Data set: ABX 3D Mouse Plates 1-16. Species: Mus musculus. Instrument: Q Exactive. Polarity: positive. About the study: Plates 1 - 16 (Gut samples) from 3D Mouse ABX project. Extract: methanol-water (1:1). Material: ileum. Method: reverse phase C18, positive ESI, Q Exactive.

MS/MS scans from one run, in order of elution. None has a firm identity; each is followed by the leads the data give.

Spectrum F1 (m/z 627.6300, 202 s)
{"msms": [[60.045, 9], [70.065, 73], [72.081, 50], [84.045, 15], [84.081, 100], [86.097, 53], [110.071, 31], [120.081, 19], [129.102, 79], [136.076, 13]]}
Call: By mass alone: 136.076 C8H10NO+, 129.102 C6H13N2O+, 120.081 C8H10N+, 110.071 C5H8N3+, 86.097 C5H12N+, 84.081 C5H10N+, 84.045 C4H6NO+, 72.081 C4H10N+, 70.065 C4H8N+, 60.045 C2H6NO+. Often a marker: 120.081 (phenylalanine immonium), 110.071 (histidine immonium), 86.097 (leucine or isoleucine immonium); isomers are possible.

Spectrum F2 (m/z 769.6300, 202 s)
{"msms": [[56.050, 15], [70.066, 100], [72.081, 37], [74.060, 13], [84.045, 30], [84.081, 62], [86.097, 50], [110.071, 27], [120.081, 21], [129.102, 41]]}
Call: By mass alone: 129.102 C6H13N2O+, 120.081 C8H10N+, 110.071 C5H8N3+, 86.097 C5H12N+, 84.081 C5H10N+, 84.045 C4H6NO+, 74.060 C3H8NO+, 72.081 C4H10N+, 70.066 C4H8N+, 56.050 C3H6N+. Often a marker: 120.081 (phenylalanine immonium), 110.071 (histidine immonium), 86.097 (leucine or isoleucine immonium); isomers are possible.

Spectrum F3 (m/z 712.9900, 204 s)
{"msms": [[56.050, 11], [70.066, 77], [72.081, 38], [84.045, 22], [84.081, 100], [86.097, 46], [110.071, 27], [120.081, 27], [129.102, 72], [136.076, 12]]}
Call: By mass alone: 136.076 C8H10NO+, 129.102 C6H13N2O+, 120.081 C8H10N+, 110.071 C5H8N3+, 86.097 C5H12N+, 84.081 C5H10N+, 84.045 C4H6NO+, 72.081 C4H10N+, 70.066 C4H8N+, 56.050 C3H6N+. Often a marker: 120.081 (phenylalanine immonium), 110.071 (histidine immonium), 86.097 (leucine or isoleucine immonium); isomers are possible.

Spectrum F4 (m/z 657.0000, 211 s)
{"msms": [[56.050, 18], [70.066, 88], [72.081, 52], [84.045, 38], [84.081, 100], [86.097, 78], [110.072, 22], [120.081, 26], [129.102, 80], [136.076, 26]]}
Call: By mass alone: 136.076 C8H10NO+, 129.102 C6H13N2O+, 120.081 C8H10N+, 110.072 C5H8N3+, 86.097 C5H12N+, 84.081 C5H10N+, 84.045 C4H6NO+, 72.081 C4H10N+, 70.066 C4H8N+, 56.050 C3H6N+. Often a marker: 136.076 (tyrosine immonium), 120.081 (phenylalanine immonium), 110.072 (histidine immonium); isomers are possible.

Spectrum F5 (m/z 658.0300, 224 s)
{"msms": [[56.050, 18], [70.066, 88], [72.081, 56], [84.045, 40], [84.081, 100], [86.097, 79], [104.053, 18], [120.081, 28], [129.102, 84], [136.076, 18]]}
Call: By mass alone: 136.076 C8H10NO+, 129.102 C6H13N2O+, 120.081 C8H10N+, 86.097 C5H12N+, 84.081 C5H10N+, 84.045 C4H6NO+, 72.081 C4H10N+, 70.066 C4H8N+, 56.050 C3H6N+. Often a marker: 136.076 (tyrosine immonium), 120.081 (phenylalanine immonium), 86.097 (leucine or isoleucine immonium); isomers are possible.

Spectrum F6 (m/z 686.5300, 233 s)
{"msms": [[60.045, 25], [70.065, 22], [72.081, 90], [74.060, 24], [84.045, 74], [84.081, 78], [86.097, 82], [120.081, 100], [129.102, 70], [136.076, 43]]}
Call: By mass alone: 136.076 C8H10NO+, 129.102 C6H13N2O+, 120.081 C8H10N+, 86.097 C5H12N+, 84.081 C5H10N+, 84.045 C4H6NO+, 74.060 C3H8NO+, 72.081 C4H10N+, 70.065 C4H8N+, 60.045 C2H6NO+. Often a marker: 136.076 (tyrosine immonium), 120.081 (phenylalanine immonium), 86.097 (leucine or isoleucine immonium); isomers are possible. Candidate ion formulas, none certain: C41H72N3O3S+ (100% of fragment height).

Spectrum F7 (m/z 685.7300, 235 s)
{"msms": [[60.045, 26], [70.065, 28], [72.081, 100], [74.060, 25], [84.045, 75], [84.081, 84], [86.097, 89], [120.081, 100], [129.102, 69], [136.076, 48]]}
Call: By mass alone: 136.076 C8H10NO+, 129.102 C6H13N2O+, 120.081 C8H10N+, 86.097 C5H12N+, 84.081 C5H10N+, 84.045 C4H6NO+, 74.060 C3H8NO+, 72.081 C4H10N+, 70.065 C4H8N+, 60.045 C2H6NO+. Often a marker: 136.076 (tyrosine immonium), 120.081 (phenylalanine immonium), 86.097 (leucine or isoleucine immonium); isomers are possible.

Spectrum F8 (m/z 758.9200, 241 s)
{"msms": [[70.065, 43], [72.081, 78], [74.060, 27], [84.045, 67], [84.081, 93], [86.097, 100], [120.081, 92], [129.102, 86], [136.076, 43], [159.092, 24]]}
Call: By mass alone: 159.092 C10H11N2+, 136.076 C8H10NO+, 129.102 C6H13N2O+, 120.081 C8H10N+, 86.097 C5H12N+, 84.081 C5H10N+, 84.045 C4H6NO+, 74.060 C3H8NO+, 72.081 C4H10N+, 70.065 C4H8N+. Often a marker: 159.092 (tryptophan immonium), 136.076 (tyrosine immonium), 120.081 (phenylalanine immonium); isomers are possible.

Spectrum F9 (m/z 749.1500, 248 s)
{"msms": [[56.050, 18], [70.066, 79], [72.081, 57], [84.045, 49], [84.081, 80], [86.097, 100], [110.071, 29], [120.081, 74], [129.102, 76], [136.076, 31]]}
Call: By mass alone: 136.076 C8H10NO+, 129.102 C6H13N2O+, 120.081 C8H10N+, 110.071 C5H8N3+, 86.097 C5H12N+, 84.081 C5H10N+, 84.045 C4H6NO+, 72.081 C4H10N+, 70.066 C4H8N+, 56.050 C3H6N+. Often a marker: 136.076 (tyrosine immonium), 120.081 (phenylalanine immonium), 110.071 (histidine immonium); isomers are possible.

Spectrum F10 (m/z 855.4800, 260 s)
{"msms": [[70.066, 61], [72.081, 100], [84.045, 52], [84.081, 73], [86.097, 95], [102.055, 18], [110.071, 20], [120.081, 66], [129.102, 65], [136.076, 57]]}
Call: By mass alone: 136.076 C8H10NO+, 129.102 C6H13N2O+, 120.081 C8H10N+, 110.071 C5H8N3+, 102.055 C4H8NO2+, 86.097 C5H12N+, 84.081 C5H10N+, 84.045 C4H6NO+, 72.081 C4H10N+, 70.066 C4H8N+. Often a marker: 136.076 (tyrosine immonium), 120.081 (phenylalanine immonium), 110.071 (histidine immonium); isomers are possible.

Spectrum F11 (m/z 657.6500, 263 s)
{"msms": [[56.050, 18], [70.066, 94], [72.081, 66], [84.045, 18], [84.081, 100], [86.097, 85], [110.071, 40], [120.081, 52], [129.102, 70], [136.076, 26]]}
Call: By mass alone: 136.076 C8H10NO+, 129.102 C6H13N2O+, 120.081 C8H10N+, 110.071 C5H8N3+, 86.097 C5H12N+, 84.081 C5H10N+, 84.045 C4H6NO+, 72.081 C4H10N+, 70.066 C4H8N+, 56.050 C3H6N+. Often a marker: 136.076 (tyrosine immonium), 120.081 (phenylalanine immonium), 110.071 (histidine immonium); isomers are possible. Candidate ion formulas, none certain: C40H85N2O4+ (86% of fragment height).

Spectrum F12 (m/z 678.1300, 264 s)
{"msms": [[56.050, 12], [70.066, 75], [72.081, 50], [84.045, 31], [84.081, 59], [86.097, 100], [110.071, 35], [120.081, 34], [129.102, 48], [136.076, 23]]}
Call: By mass alone: 136.076 C8H10NO+, 129.102 C6H13N2O+, 120.081 C8H10N+, 110.071 C5H8N3+, 86.097 C5H12N+, 84.081 C5H10N+, 84.045 C4H6NO+, 72.081 C4H10N+, 70.066 C4H8N+, 56.050 C3H6N+. Often a marker: 136.076 (tyrosine immonium), 120.081 (phenylalanine immonium), 110.071 (histidine immonium); isomers are possible.

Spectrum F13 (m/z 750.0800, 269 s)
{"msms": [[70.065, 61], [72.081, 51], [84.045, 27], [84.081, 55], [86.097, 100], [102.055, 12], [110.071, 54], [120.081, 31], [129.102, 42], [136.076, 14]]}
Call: By mass alone: 136.076 C8H10NO+, 129.102 C6H13N2O+, 120.081 C8H10N+, 110.071 C5H8N3+, 102.055 C4H8NO2+, 86.097 C5H12N+, 84.081 C5H10N+, 84.045 C4H6NO+, 72.081 C4H10N+, 70.065 C4H8N+. Often a marker: 120.081 (phenylalanine immonium), 110.071 (histidine immonium), 86.097 (leucine or isoleucine immonium); isomers are possible.

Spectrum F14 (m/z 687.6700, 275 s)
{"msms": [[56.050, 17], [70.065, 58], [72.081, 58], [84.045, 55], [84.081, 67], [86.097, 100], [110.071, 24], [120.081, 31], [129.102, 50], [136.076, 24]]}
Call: By mass alone: 136.076 C8H10NO+, 129.102 C6H13N2O+, 120.081 C8H10N+, 110.071 C5H8N3+, 86.097 C5H12N+, 84.081 C5H10N+, 84.045 C4H6NO+, 72.081 C4H10N+, 70.065 C4H8N+, 56.050 C3H6N+. Often a marker: 136.076 (tyrosine immonium), 120.081 (phenylalanine immonium), 110.071 (histidine immonium); isomers are possible.

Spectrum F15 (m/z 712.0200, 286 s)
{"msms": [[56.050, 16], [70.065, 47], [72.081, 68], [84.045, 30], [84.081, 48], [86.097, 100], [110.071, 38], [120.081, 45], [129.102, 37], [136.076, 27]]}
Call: By mass alone: 136.076 C8H10NO+, 129.102 C6H13N2O+, 120.081 C8H10N+, 110.071 C5H8N3+, 86.097 C5H12N+, 84.081 C5H10N+, 84.045 C4H6NO+, 72.081 C4H10N+, 70.065 C4H8N+, 56.050 C3H6N+. Often a marker: 136.076 (tyrosine immonium), 120.081 (phenylalanine immonium), 110.071 (histidine immonium); isomers are possible.

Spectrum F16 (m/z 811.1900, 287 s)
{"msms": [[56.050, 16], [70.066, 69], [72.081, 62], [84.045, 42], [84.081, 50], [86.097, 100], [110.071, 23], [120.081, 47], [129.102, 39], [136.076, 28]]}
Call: By mass alone: 136.076 C8H10NO+, 129.102 C6H13N2O+, 120.081 C8H10N+, 110.071 C5H8N3+, 86.097 C5H12N+, 84.081 C5H10N+, 84.045 C4H6NO+, 72.081 C4H10N+, 70.066 C4H8N+, 56.050 C3H6N+. Often a marker: 136.076 (tyrosine immonium), 120.081 (phenylalanine immonium), 110.071 (histidine immonium); isomers are possible.

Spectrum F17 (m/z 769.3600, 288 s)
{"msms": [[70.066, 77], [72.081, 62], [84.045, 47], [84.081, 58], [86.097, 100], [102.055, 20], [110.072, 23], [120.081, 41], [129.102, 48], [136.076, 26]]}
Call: By mass alone: 136.076 C8H10NO+, 129.102 C6H13N2O+, 120.081 C8H10N+, 110.072 C5H8N3+, 102.055 C4H8NO2+, 86.097 C5H12N+, 84.081 C5H10N+, 84.045 C4H6NO+, 72.081 C4H10N+, 70.066 C4H8N+. Often a marker: 136.076 (tyrosine immonium), 120.081 (phenylalanine immonium), 110.072 (histidine immonium); isomers are possible.

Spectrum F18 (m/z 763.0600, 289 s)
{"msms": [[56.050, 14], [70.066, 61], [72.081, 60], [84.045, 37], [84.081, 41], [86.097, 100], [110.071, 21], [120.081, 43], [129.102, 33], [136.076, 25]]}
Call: By mass alone: 136.076 C8H10NO+, 129.102 C6H13N2O+, 120.081 C8H10N+, 110.071 C5H8N3+, 86.097 C5H12N+, 84.081 C5H10N+, 84.045 C4H6NO+, 72.081 C4H10N+, 70.066 C4H8N+, 56.050 C3H6N+. Often a marker: 136.076 (tyrosine immonium), 120.081 (phenylalanine immonium), 110.071 (histidine immonium); isomers are possible.

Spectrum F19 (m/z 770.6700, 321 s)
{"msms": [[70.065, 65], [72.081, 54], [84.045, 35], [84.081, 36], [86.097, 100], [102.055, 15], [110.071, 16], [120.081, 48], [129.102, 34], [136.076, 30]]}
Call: By mass alone: 136.076 C8H10NO+, 120.081 C8H10N+, 110.071 C5H8N3+, 102.055 C4H8NO2+, 86.097 C5H12N+, 84.081 C5H10N+, 84.045 C4H6NO+, 72.081 C4H10N+, 70.065 C4H8N+. Often a marker: 136.076 (tyrosine immonium), 120.081 (phenylalanine immonium), 110.071 (histidine immonium); isomers are possible.

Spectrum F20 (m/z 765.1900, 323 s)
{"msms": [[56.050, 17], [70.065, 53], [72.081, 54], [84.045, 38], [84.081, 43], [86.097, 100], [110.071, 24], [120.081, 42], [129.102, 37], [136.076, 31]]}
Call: By mass alone: 136.076 C8H10NO+, 129.102 C6H13N2O+, 120.081 C8H10N+, 110.071 C5H8N3+, 86.097 C5H12N+, 84.081 C5H10N+, 84.045 C4H6NO+, 72.081 C4H10N+, 70.065 C4H8N+, 56.050 C3H6N+. Often a marker: 136.076 (tyrosine immonium), 120.081 (phenylalanine immonium), 110.071 (histidine immonium); isomers are possible.

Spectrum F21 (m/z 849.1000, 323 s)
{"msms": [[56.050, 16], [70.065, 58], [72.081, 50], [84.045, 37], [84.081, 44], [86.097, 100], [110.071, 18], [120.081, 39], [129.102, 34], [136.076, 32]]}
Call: By mass alone: 136.076 C8H10NO+, 129.102 C6H13N2O+, 120.081 C8H10N+, 110.071 C5H8N3+, 86.097 C5H12N+, 84.081 C5H10N+, 84.045 C4H6NO+, 72.081 C4H10N+, 70.065 C4H8N+, 56.050 C3H6N+. Often a marker: 136.076 (tyrosine immonium), 120.081 (phenylalanine immonium), 110.071 (histidine immonium); isomers are possible.

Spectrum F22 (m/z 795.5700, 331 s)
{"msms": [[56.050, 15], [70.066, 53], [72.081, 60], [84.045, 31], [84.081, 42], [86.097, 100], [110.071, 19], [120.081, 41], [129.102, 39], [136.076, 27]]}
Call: By mass alone: 136.076 C8H10NO+, 129.102 C6H13N2O+, 120.081 C8H10N+, 110.071 C5H8N3+, 86.097 C5H12N+, 84.081 C5H10N+, 84.045 C4H6NO+, 72.081 C4H10N+, 70.066 C4H8N+, 56.050 C3H6N+. Often a marker: 136.076 (tyrosine immonium), 120.081 (phenylalanine immonium), 110.071 (histidine immonium); isomers are possible.

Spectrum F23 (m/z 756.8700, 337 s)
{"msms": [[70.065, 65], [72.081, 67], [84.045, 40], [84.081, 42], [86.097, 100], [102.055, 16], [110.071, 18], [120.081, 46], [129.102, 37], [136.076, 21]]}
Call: By mass alone: 136.076 C8H10NO+, 129.102 C6H13N2O+, 120.081 C8H10N+, 110.071 C5H8N3+, 102.055 C4H8NO2+, 86.097 C5H12N+, 84.081 C5H10N+, 84.045 C4H6NO+, 72.081 C4H10N+, 70.065 C4H8N+. Often a marker: 136.076 (tyrosine immonium), 120.081 (phenylalanine immonium), 110.071 (histidine immonium); isomers are possible.

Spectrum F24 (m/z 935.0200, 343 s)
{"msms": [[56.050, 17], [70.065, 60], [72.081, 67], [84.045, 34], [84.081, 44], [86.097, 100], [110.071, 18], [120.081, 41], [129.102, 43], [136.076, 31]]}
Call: By mass alone: 136.076 C8H10NO+, 129.102 C6H13N2O+, 120.081 C8H10N+, 110.071 C5H8N3+, 86.097 C5H12N+, 84.081 C5H10N+, 84.045 C4H6NO+, 72.081 C4H10N+, 70.065 C4H8N+, 56.050 C3H6N+. Often a marker: 136.076 (tyrosine immonium), 120.081 (phenylalanine immonium), 110.071 (histidine immonium); isomers are possible.

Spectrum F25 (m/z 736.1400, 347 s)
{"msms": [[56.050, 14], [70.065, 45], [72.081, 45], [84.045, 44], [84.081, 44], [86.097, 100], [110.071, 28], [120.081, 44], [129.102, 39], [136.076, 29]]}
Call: By mass alone: 136.076 C8H10NO+, 129.102 C6H13N2O+, 120.081 C8H10N+, 110.071 C5H8N3+, 86.097 C5H12N+, 84.081 C5H10N+, 84.045 C4H6NO+, 72.081 C4H10N+, 70.065 C4H8N+, 56.050 C3H6N+. Often a marker: 136.076 (tyrosine immonium), 120.081 (phenylalanine immonium), 110.071 (histidine immonium); isomers are possible.

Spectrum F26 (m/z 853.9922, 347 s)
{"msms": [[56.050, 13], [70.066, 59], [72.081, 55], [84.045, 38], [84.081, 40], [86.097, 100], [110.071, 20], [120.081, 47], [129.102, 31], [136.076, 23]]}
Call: By mass alone: 136.076 C8H10NO+, 129.102 C6H13N2O+, 120.081 C8H10N+, 110.071 C5H8N3+, 86.097 C5H12N+, 84.081 C5H10N+, 84.045 C4H6NO+, 72.081 C4H10N+, 70.066 C4H8N+, 56.050 C3H6N+. Often a marker: 136.076 (tyrosine immonium), 120.081 (phenylalanine immonium), 110.071 (histidine immonium); isomers are possible.

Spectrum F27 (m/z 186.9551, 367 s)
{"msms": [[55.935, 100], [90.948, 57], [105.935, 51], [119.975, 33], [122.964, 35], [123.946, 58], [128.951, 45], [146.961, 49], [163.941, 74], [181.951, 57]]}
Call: Likely inorganic or metal-containing ion. (p = 0.80)

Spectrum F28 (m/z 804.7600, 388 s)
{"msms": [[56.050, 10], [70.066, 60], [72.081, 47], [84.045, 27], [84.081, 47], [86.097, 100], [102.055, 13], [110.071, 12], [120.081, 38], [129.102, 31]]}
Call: By mass alone: 129.102 C6H13N2O+, 120.081 C8H10N+, 110.071 C5H8N3+, 102.055 C4H8NO2+, 86.097 C5H12N+, 84.081 C5H10N+, 84.045 C4H6NO+, 72.081 C4H10N+, 70.066 C4H8N+, 56.050 C3H6N+. Often a marker: 120.081 (phenylalanine immonium), 86.097 (leucine or isoleucine immonium), 84.081 (lysine or pipecolate immonium); isomers are possible.

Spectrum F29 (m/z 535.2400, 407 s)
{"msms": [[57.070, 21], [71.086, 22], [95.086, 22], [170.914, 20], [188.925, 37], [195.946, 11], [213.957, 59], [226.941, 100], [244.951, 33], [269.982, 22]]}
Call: By mass alone: 95.086 C7H11+, 71.086 C5H11+, 57.070 C4H9+.

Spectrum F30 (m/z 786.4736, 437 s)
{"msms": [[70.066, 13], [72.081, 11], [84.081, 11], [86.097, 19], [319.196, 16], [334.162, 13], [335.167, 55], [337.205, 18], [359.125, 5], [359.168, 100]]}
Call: By mass alone: 86.097 C5H12N+, 84.081 C5H10N+, 72.081 C4H10N+, 70.066 C4H8N+. Often a marker: 86.097 (leucine or isoleucine immonium); isomers are possible.

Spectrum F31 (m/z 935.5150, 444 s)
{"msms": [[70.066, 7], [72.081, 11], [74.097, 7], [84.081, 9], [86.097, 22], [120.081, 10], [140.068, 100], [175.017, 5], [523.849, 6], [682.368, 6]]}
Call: By mass alone: 120.081 C8H10N+, 86.097 C5H12N+, 84.081 C5H10N+, 74.097 C4H12N+, 72.081 C4H10N+, 70.066 C4H8N+. Often a marker: 86.097 (leucine or isoleucine immonium); isomers are possible.

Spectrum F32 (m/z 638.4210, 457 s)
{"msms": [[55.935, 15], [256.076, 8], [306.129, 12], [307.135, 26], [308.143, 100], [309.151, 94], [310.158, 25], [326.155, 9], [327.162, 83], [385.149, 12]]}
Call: Candidate ion formulas, none certain: C42H56NO4+ (70% of fragment height).

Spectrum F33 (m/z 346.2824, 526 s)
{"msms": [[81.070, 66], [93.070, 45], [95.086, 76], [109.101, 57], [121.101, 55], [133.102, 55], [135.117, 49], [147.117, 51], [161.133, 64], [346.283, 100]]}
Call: Tentative composition C23H37O2+. What was isolated is the M+1 isotope of that ion. (p = 0.88)

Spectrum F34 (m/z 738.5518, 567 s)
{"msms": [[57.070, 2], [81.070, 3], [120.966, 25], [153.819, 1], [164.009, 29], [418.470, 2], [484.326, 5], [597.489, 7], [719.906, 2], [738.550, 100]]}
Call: Tentatively the lipid HexCer 34:1;O3 (C40H77NO9, [M+Na]+). Another ion of the same compound would help confirm this. (p = 0.60).
Annotated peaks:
57.070 C4H9+
81.070 C6H9+
484.326 C24H47NNaO7+
738.550 precursor
